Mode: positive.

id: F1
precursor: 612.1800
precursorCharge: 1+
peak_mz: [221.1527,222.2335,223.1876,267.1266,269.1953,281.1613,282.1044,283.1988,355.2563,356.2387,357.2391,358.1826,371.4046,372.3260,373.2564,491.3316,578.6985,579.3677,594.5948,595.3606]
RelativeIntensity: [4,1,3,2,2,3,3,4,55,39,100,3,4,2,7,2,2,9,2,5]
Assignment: Reads as siloxane background ion. This scan alone may not settle the call. Retention 3560 s.

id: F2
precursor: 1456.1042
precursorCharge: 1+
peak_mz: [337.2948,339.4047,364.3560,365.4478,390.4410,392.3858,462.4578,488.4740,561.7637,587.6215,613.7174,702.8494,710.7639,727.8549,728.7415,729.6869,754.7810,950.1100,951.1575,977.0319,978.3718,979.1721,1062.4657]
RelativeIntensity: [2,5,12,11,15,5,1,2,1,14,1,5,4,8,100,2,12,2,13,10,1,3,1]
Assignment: Best ion formula, uncertain: C82H157N2O14P2+. This ion alone may not settle the call. Some main peaks are unassigned, so the spectrum may be mixed. Retention 3557 s.

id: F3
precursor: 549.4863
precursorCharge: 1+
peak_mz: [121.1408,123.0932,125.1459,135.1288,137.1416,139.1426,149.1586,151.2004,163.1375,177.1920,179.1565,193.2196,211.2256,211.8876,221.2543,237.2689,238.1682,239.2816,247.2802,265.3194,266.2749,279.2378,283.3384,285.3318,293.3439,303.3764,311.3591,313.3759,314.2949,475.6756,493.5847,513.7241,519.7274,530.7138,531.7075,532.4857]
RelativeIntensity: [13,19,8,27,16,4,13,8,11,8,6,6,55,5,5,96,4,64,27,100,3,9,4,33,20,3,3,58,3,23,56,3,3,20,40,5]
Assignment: Composition C35H65O4+; not identified further. This scan alone may not settle the call. Retention 3558 s.

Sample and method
Sample origin: Homo sapiens
MS platform: LTQ Orbitrap Velos
Preparation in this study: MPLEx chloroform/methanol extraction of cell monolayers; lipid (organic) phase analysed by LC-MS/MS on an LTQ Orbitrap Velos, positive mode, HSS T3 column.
Sample: material: primary human airway epithelial cells; method: lipidomics LC-MS/MS positive mode, HSS T3 column, LTQ Orbitrap Velos; treatment: icMERS-CoV infection; time: 48 h
Title: Primary human airway epithelial cells lipidome response to an icMERS coronavirus MHAE003
Repository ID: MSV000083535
